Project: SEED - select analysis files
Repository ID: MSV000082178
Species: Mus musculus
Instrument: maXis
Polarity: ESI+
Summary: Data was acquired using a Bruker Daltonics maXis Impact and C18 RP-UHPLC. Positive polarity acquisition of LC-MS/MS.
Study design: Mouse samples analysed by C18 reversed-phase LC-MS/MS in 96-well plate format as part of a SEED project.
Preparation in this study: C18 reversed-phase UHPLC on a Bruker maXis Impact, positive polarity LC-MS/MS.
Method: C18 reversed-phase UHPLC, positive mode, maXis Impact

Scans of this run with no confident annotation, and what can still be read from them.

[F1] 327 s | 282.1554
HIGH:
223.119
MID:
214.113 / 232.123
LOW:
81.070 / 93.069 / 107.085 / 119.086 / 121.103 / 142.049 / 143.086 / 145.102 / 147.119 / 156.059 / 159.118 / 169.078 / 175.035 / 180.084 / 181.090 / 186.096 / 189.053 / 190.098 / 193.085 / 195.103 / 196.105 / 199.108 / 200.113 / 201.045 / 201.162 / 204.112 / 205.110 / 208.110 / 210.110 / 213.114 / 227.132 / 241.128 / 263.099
Fragments with one fitting formula: 81.070 C6H9+.

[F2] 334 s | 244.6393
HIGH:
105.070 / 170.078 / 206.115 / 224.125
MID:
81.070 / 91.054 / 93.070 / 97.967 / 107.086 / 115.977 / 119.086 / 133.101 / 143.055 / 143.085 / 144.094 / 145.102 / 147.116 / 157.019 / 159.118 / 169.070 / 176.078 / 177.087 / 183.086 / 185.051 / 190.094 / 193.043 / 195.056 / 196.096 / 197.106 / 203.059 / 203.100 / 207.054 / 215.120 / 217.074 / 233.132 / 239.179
Unknown.

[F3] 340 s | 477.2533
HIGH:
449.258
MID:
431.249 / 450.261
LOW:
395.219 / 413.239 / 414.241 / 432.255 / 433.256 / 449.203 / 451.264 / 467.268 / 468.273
Precursor loses CO to 449.258, CH2O2 to 431.249, CH2O2 + H2O to 413.239. Tentative formulas, best first: C25H38N2O5P+ 0.26; C24H37N4O4S+ 0.15.

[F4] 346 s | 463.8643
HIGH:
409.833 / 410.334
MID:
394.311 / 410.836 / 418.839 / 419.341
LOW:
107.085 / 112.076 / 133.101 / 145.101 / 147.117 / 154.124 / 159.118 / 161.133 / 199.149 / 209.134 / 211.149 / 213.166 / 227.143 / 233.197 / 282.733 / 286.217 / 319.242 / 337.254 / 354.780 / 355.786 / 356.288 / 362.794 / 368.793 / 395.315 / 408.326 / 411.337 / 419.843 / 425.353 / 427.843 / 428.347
Precursor loses 3 H2O to 409.833. Fragments with one fitting formula: 161.133 C12H17+, 159.118 C12H15+, 147.117 C11H15+, 107.085 C8H11+.

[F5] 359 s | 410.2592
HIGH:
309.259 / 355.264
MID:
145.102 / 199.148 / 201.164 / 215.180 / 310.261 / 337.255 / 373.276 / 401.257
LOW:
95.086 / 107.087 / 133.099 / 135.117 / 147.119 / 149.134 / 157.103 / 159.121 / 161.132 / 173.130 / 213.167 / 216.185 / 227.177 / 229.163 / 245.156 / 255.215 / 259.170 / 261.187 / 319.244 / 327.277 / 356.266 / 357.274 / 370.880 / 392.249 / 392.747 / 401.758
Precursor loses H2O to 392.249. Fragments with one fitting formula: 161.132 C12H17+, 145.102 C11H13+, 135.117 C10H15+, 107.087 C8H11+, 95.086 C7H11+.

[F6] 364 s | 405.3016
HIGH:
159.118 [C12H15+] / 369.280 [C25H37O2+ (2 H2O lost)]
MID:
81.071 / 105.070 [C8H9+] / 107.087 [C8H11+] / 121.101 [C9H13+] / 131.086 [C10H11+] / 133.102 [C10H13+] / 135.118 [C10H15+] / 145.102 [C11H13+] / 147.118 / 157.102 [C12H13+] / 161.135 / 173.131 / 175.112 [C12H15O+] / 175.149 [C13H19+] / 177.128 [C12H17O+] / 199.150 [C15H19+] / 209.154 [C13H21O2+] / 213.163 / 337.257 / 355.261 / 370.284 / 387.292 [C25H39O3+ (H2O lost)]
LOW:
109.100 / 119.085 [C9H11+] / 146.105 / 149.096 [C10H13O+] / 149.132 / 160.119 / 185.132 / 187.149 [C14H19+] / 191.145 / 223.171 [C14H23O2+] / 227.184 / 295.246
Likely COC(=O)CCC(C)C1CCC2C3CC(=O)C4CC(O)CCC4(C)C3CCC12C or a close isomer (C25H40O4, [M+H]+). Class: Steroids and steroid derivatives. Confidence 0.83.
Candidates for C25H40O4 [M+H]+, with the chance of each: 24% COC(=O)CCC(C)C1CCC2C3C(=O)CC4CC(O)CCC4(C)C3CCC12C | 8% COC(=O)CCC(C)C1CCC2C3CC(=O)C4CC(O)CCC4(C)C3CCC12C | 68% not listed

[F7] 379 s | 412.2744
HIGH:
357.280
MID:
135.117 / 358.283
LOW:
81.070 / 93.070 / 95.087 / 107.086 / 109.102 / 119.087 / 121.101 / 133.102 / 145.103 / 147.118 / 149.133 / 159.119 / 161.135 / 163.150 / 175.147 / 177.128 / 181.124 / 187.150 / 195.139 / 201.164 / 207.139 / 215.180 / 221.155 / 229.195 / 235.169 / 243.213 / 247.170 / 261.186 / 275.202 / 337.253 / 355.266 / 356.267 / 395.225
Fragments with one fitting formula: 163.150 C12H19+, 149.133 C11H17+, 147.118 C11H15+, 135.117 C10H15+, 133.102 C10H13+, 121.101 C9H13+, 109.102 C8H13+, 107.086 C8H11+, 95.087 C7H11+, 93.070 C7H9+.

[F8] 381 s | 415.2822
HIGH:
357.280 [C24H37O2+ (H3NaO2 lost)] / 413.267 / 415.282 [C24H40NaO4+ precursor]
MID:
147.117 [C11H15+] / 358.282
LOW:
105.068 / 107.085 [C8H11+] / 109.101 [C8H13+] / 119.086 [C9H11+] / 121.102 [C9H13+] / 133.103 / 135.118 [C10H15+] / 145.102 [C11H13+] / 149.133 [C11H17+] / 159.117 [C12H15+] / 161.131 / 175.149 [C13H19+] / 181.127 / 187.151 / 189.164 [C14H21+] / 195.139 [C12H19O2+] / 199.149 [C15H19+] / 201.163 / 216.181 / 221.157 / 235.170 [C15H23O2+] / 247.170 [C16H23O2+] / 261.183 [C15H26NaO2+] / 275.202 [C18H27O2+] / 303.235 / 337.250 [C22H34NaO+ (C2H6O3 lost)] / 355.262 [C22H36NaO2+ (C2H4O2 lost)] / 356.267 / 359.284 / 395.225 / 397.312
Composition C24H40NaO4+; not identified further. Confidence 1.00.

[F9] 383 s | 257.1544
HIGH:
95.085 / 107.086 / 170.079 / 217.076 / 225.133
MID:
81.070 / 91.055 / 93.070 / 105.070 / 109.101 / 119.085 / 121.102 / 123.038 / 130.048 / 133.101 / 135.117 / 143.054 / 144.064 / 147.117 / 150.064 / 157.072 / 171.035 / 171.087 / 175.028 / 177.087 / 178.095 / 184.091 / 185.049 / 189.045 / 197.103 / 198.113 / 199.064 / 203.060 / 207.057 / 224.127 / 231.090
Fragments with one fitting formula: 147.117 C11H15+, 135.117 C10H15+, 133.101 C10H13+, 121.102 C9H13+, 119.085 C9H11+, 109.101 C8H13+, 107.086 C8H11+, 105.070 C8H9+, 95.085 C7H11+, 93.070 C7H9+, 91.055 C7H7+, 81.070 C6H9+.

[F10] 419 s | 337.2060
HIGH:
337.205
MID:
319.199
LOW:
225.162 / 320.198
Best ion formula, uncertain: C19H30ClN2O+. A better scan would help confirm this.

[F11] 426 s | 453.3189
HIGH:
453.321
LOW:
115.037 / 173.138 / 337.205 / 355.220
Best ion formula, uncertain: C24H46NaO6+.

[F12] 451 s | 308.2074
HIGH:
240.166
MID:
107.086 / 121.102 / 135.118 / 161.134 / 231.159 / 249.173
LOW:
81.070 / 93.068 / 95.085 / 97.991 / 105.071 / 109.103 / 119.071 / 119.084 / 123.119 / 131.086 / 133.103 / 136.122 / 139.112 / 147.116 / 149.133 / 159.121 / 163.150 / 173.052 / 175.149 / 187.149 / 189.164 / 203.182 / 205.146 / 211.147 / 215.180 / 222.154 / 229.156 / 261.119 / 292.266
Fragments with one fitting formula: 161.134 C12H17+, 119.071 C5H11O3+, 107.086 C8H11+, 105.071 C8H9+, 95.085 C7H11+, 81.070 C6H9+.

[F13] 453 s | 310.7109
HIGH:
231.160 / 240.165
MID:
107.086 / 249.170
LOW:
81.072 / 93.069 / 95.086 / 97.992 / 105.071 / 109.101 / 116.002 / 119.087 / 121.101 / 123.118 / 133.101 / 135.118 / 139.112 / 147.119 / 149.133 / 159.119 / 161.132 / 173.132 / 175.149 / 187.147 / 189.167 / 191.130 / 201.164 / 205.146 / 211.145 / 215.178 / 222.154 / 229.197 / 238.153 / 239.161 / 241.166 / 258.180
Fragments with one fitting formula: 109.101 C8H13+, 107.086 C8H11+, 105.071 C8H9+, 95.086 C7H11+.

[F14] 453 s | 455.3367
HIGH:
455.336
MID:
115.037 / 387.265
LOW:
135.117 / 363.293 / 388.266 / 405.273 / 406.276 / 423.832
Best ion formula, uncertain: C24H48NaO6+. A better scan would help confirm this.

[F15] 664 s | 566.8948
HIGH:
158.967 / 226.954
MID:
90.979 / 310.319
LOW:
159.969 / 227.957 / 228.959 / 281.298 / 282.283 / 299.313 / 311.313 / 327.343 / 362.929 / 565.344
Reads as inorganic or metal-containing ion. Confidence 0.80.

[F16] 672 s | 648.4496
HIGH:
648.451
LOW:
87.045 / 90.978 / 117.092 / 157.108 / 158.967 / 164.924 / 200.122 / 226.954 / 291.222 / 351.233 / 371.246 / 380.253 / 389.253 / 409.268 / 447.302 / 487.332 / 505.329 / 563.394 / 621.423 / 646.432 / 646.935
Fragments with one fitting formula: 117.092 C6H13O2+, 87.045 C4H7O2+.
